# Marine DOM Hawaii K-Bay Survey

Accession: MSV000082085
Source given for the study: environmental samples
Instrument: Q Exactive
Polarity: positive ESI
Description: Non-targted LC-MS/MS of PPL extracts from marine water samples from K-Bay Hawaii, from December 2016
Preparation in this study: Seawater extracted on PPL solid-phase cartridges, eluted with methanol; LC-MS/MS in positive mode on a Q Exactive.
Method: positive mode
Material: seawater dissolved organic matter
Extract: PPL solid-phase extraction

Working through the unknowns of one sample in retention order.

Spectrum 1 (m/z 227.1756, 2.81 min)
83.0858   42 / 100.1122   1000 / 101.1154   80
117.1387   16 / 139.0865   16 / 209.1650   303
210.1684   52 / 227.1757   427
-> Low-mass fragments fit 100.1122 C6H14N+.

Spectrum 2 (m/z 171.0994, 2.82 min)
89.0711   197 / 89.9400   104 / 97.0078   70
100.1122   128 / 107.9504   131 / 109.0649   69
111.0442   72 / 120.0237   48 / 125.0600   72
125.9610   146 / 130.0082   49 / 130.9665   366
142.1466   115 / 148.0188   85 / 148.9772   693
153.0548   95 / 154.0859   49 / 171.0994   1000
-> No annotation.

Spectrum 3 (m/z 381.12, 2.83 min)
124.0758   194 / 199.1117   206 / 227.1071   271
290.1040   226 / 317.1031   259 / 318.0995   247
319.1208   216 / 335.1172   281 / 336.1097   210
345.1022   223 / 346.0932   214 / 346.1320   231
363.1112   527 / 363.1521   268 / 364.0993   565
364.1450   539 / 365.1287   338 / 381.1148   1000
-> No confident match or formula.

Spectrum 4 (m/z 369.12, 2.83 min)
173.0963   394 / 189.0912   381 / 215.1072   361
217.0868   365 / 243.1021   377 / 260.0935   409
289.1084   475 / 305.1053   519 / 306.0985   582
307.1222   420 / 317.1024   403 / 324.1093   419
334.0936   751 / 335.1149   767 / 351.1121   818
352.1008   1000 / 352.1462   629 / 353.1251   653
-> Reads as metal adduct ion. (p = 0.52)

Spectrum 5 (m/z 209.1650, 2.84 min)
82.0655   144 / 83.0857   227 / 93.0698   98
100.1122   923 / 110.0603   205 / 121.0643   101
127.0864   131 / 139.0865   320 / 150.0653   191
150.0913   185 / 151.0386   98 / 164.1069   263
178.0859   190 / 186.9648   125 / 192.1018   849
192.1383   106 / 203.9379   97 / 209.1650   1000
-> Low-mass fragments fit 100.1122 C6H14N+, 93.0698 C7H9+, 83.0857 C6H11+, 82.0655 C5H8N+.

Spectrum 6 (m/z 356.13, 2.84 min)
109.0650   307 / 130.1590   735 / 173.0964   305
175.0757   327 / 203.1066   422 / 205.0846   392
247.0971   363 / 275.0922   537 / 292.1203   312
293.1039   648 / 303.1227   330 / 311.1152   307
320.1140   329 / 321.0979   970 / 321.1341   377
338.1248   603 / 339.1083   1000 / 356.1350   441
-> Probably not a sample metabolite as such: calcium adduct ion, CaC11H28N2O6S+. (p = 0.64)

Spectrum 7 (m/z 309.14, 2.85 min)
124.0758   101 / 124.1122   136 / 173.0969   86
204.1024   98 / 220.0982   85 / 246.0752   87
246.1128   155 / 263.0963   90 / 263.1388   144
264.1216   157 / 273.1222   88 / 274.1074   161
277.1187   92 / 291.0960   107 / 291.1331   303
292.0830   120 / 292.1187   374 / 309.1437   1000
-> Probably not a sample metabolite as such: calcium adduct ion, CaC12H29O4S+. (p = 0.65)

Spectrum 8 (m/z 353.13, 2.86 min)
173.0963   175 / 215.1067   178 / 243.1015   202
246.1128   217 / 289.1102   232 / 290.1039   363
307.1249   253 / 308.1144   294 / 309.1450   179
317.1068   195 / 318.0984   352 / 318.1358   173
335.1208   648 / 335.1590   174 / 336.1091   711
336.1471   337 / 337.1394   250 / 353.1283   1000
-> Unknown.

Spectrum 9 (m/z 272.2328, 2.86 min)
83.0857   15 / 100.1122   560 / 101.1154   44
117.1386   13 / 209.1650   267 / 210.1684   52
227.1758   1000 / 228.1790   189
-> Low-mass fragments fit 100.1122 C6H14N+.

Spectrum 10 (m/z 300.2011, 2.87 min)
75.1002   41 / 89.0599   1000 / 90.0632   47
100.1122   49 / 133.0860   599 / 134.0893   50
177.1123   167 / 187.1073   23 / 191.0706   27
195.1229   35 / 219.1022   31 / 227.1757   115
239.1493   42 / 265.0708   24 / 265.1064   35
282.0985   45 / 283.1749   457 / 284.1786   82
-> Low-mass fragments fit 89.0599 C4H9O2+. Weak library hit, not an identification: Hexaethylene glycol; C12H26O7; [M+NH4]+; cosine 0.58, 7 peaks.

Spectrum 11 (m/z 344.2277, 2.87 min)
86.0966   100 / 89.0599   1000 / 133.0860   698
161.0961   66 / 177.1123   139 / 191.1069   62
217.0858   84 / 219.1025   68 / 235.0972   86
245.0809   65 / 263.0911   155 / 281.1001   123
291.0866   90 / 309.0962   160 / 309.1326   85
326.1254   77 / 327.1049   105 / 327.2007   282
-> Low-mass fragments fit 89.0599 C4H9O2+, 86.0966 C5H12N+.

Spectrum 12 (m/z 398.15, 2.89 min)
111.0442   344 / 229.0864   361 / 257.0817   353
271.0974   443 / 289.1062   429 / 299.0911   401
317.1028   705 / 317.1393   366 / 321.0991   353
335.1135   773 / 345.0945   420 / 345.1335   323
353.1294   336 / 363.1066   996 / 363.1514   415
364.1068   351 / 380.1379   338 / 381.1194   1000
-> No confident match or formula.

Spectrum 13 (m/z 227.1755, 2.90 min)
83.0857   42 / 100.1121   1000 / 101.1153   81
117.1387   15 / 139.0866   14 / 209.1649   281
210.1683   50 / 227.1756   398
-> Low-mass fragments fit 100.1121 C6H14N+.

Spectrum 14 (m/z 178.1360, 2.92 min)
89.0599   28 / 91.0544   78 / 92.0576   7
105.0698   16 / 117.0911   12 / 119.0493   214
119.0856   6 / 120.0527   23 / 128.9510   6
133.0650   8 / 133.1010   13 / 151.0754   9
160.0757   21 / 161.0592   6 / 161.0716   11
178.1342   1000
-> Low-mass fragments fit 105.0698 C8H9+, 91.0544 C7H7+.

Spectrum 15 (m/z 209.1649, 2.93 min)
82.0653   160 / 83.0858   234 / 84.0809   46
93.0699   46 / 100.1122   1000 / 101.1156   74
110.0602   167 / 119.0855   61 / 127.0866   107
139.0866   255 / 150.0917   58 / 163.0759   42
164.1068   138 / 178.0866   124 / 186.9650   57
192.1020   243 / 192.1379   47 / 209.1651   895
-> Low-mass fragments fit 119.0855 C9H11+, 100.1122 C6H14N+, 83.0858 C6H11+, 82.0653 C5H8N+.

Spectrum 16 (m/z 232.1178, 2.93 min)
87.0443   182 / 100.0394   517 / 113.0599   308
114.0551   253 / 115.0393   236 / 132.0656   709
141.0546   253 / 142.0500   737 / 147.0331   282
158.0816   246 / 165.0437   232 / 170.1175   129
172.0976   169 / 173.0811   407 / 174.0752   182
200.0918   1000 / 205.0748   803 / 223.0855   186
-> Low-mass fragments fit 142.0500 C6H8NO3+, 132.0656 C5H10NO3+, 115.0393 C5H7O3+, 114.0551 C5H8NO2+, 100.0394 C4H6NO2+, 87.0443 C4H7O2+.

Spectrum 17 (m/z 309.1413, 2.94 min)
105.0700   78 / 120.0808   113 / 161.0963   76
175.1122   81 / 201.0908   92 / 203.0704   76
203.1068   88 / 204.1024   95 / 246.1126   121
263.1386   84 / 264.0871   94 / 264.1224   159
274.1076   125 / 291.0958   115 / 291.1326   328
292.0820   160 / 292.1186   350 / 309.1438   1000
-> Low-mass fragments fit 120.0808 C8H10N+, 105.0700 C8H9+.

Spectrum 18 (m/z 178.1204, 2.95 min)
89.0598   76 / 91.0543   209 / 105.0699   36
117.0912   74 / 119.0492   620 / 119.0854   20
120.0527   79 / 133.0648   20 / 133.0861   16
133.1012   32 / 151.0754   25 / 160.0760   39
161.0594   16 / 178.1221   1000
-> Low-mass fragments fit 89.0598 C4H9O2+.

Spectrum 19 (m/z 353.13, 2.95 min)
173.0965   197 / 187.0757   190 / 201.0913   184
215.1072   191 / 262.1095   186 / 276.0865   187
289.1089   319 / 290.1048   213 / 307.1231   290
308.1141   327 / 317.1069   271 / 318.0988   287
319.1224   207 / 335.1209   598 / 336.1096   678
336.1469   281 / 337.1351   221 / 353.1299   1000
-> No confident match or formula.

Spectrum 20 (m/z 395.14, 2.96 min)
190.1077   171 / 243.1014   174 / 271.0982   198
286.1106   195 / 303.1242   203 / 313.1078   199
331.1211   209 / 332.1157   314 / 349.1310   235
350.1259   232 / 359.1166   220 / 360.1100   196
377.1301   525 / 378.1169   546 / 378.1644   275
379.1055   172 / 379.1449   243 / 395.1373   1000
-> No confident match or formula.

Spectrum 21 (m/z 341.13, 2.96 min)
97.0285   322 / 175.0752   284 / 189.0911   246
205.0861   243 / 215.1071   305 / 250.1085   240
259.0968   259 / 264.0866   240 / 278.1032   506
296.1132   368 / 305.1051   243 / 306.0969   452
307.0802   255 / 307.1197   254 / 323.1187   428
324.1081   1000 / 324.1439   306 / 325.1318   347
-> Reads as metal adduct ion. (p = 0.65)

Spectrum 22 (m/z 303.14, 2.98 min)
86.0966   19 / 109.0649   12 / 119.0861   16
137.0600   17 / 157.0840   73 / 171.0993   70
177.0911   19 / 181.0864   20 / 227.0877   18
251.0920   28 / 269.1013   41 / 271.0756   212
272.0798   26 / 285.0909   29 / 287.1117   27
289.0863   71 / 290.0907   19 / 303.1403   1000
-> Low-mass fragments fit 119.0861 C9H11+, 86.0966 C5H12N+.

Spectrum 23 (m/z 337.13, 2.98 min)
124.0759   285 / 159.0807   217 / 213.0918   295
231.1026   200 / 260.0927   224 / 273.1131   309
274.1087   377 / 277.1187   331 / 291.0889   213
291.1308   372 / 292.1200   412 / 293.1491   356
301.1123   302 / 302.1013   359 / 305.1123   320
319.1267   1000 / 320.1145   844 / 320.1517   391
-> Unassigned.

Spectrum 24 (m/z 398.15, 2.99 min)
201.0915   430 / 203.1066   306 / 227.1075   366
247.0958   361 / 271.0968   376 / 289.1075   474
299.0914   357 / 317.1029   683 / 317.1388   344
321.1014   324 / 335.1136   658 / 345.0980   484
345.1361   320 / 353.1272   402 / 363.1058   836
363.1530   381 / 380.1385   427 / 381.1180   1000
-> Unknown.

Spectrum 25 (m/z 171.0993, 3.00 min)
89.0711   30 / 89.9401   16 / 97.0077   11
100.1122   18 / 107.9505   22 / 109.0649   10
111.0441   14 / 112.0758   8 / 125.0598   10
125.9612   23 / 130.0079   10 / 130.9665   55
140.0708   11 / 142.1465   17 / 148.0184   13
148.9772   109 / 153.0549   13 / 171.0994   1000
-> No confident match or formula.
